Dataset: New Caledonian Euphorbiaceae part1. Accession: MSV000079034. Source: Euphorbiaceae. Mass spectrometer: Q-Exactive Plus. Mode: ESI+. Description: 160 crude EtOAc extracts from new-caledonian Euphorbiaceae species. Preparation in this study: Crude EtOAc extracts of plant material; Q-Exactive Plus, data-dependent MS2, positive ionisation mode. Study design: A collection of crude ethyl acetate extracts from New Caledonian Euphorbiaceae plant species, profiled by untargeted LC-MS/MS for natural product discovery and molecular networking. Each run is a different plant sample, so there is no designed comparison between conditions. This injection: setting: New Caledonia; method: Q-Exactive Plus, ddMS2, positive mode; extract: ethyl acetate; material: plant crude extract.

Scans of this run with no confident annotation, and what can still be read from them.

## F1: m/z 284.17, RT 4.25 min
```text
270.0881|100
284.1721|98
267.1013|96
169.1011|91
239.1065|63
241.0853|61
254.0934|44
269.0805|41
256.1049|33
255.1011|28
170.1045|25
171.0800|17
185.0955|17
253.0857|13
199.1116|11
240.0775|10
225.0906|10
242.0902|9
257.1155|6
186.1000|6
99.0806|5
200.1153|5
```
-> Small ions: 99.0806 C6H11O+.

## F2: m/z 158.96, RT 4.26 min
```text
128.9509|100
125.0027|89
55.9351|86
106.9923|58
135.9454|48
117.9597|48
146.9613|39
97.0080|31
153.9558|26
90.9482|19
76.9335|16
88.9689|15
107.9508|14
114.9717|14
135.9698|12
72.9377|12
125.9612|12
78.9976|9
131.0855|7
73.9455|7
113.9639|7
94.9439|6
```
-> Likely inorganic or metal-containing ion.

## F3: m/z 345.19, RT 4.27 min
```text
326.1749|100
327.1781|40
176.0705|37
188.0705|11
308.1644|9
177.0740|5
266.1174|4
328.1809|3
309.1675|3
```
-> Ion formula probably C20H26NO4+. The selected precursor is its M+1 isotope peak.

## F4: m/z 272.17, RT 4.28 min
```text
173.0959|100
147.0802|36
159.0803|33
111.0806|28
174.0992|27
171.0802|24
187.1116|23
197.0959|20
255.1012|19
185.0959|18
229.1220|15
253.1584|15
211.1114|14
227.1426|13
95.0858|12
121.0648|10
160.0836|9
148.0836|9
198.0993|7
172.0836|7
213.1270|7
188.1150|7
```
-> Small ions: 95.0858 C7H11+.

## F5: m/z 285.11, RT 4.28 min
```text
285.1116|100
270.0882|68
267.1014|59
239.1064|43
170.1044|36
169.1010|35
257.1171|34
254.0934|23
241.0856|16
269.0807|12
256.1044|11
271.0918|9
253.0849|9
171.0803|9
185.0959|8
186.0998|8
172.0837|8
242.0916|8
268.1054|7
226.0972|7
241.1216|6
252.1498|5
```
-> Small ions: 169.1010 C13H13+.

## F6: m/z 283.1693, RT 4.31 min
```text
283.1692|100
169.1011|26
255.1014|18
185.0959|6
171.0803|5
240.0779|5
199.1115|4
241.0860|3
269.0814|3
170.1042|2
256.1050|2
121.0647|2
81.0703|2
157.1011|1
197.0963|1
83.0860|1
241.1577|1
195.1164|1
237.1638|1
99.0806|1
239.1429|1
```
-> Small ions: 169.1011 C13H13+, 157.1011 C12H13+, 81.0703 C6H9+.

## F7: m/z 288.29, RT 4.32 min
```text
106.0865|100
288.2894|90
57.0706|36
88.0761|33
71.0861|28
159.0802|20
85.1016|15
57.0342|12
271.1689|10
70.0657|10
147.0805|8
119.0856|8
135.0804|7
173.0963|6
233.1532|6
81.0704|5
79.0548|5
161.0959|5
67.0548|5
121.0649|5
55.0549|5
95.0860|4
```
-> Small ions: 106.0865 C4H12NO2+, 88.0761 C4H10NO+, 85.1016 C6H13+, 81.0704 C6H9+, 79.0548 C6H7+, 71.0861 C5H11+, 70.0657 C4H8N+, 57.0706 C4H9+, 57.0342 C3H5O+.

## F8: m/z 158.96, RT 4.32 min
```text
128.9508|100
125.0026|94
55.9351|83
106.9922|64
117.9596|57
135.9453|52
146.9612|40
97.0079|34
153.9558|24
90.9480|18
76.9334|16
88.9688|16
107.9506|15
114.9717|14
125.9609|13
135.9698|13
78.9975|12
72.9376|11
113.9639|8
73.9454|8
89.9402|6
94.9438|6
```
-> Likely inorganic or metal-containing ion.

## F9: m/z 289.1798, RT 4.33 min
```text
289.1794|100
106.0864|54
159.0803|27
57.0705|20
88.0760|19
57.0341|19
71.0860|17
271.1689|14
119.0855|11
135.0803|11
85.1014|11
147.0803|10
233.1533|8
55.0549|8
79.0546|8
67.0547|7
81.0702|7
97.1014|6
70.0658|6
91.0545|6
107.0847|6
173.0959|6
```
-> Small ions: 119.0855 C9H11+, 97.1014 C7H13+, 91.0545 C7H7+, 88.0760 C4H10NO+, 85.1014 C6H13+, 81.0702 C6H9+, 79.0546 C6H7+, 71.0860 C5H11+, 70.0658 C4H8N+, 67.0547 C5H7+, 57.0705 C4H9+, 57.0341 C3H5O+, 55.0549 C4H7+.

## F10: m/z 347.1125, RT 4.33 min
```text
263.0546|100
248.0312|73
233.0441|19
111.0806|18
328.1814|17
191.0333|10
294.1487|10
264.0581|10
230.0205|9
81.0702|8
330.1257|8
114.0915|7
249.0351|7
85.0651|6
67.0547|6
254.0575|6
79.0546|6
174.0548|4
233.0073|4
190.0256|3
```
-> Small ions: 85.0651 C5H9O+, 81.0702 C6H9+, 79.0546 C6H7+, 67.0547 C5H7+.

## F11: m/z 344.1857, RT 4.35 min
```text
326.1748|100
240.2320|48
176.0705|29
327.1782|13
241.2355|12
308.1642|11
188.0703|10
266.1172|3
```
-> Unassigned.

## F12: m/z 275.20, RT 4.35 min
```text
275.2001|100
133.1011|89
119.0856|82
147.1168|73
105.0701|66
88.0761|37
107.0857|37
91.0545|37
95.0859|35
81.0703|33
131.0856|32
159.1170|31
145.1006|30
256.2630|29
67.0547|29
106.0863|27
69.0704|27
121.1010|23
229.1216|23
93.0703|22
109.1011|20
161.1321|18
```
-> Small ions: 161.1321 C12H17+, 159.1170 C12H15+, 147.1168 C11H15+, 133.1011 C10H13+, 131.0856 C10H11+, 119.0856 C9H11+, 109.1011 C8H13+, 107.0857 C8H11+, 105.0701 C8H9+, 95.0859 C7H11+, 93.0703 C7H9+, 91.0545 C7H7+, 81.0703 C6H9+, 69.0704 C5H9+, 67.0547 C5H7+. Possible markers: 91.0545 (benzyl or tropylium).

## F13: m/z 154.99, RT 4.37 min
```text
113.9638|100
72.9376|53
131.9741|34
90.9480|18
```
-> Likely inorganic or metal-containing ion.

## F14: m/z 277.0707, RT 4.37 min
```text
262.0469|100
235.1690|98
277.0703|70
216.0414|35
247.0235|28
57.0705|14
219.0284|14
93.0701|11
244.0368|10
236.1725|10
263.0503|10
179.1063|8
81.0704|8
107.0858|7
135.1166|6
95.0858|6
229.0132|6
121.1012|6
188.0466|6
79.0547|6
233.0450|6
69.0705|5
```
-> Small ions: 107.0858 C8H11+, 93.0701 C7H9+, 81.0704 C6H9+, 79.0547 C6H7+, 69.0705 C5H9+, 57.0705 C4H9+.

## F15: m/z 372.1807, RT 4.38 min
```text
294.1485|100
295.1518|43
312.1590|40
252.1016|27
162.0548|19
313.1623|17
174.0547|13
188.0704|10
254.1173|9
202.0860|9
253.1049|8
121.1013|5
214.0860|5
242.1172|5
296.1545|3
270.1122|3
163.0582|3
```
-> Unknown.
